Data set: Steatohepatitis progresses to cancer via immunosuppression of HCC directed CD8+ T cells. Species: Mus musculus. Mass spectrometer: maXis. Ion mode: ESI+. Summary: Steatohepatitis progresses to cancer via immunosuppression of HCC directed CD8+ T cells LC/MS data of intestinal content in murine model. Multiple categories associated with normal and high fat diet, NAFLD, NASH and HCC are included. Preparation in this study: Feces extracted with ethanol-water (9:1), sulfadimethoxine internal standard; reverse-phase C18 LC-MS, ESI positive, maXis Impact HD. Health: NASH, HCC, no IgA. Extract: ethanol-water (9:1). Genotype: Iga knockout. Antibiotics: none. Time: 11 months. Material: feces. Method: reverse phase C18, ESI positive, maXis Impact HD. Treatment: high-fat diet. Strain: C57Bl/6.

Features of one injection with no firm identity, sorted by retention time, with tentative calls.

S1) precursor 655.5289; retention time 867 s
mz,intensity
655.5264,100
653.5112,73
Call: Tentative composition C40H72NaO5+. A better scan would help confirm this.

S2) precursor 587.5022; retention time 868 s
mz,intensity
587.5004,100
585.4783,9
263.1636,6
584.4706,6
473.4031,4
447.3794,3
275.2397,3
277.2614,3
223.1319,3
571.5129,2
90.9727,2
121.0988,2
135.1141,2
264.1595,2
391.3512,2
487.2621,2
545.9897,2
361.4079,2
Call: Tentative composition C38H67O4+. A better scan would help confirm this.

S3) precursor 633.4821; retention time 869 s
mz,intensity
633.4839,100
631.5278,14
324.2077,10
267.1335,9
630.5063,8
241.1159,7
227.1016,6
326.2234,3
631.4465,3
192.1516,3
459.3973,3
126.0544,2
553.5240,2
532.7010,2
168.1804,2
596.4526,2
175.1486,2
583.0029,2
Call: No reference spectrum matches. No confident formula. Mass differences fit SO3 to 553.5240. By mass alone: 126.0544 C6H8NO2+.

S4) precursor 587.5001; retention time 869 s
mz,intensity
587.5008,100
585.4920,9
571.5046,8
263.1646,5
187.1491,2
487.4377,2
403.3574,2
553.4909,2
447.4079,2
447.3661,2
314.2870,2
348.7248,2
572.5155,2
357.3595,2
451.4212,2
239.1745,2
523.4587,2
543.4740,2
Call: Tentative composition C38H67O4+. A better scan would help confirm this.

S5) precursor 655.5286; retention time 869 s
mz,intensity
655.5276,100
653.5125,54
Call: Tentative composition C40H72NaO5+. A better scan would help confirm this.

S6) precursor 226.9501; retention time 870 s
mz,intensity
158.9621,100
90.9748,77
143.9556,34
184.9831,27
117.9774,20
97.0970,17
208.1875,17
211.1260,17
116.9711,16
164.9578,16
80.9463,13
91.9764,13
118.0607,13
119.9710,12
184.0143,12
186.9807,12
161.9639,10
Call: Reads as inorganic or metal-containing ion.

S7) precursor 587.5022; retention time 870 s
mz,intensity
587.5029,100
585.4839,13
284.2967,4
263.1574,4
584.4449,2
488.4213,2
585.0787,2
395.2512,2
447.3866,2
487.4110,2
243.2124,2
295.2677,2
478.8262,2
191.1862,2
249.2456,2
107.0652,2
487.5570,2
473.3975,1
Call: Tentative composition C38H67O4+. A better scan would help confirm this.

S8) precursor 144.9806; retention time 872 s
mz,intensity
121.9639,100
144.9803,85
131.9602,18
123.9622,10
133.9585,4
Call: Reads as inorganic or metal-containing ion.
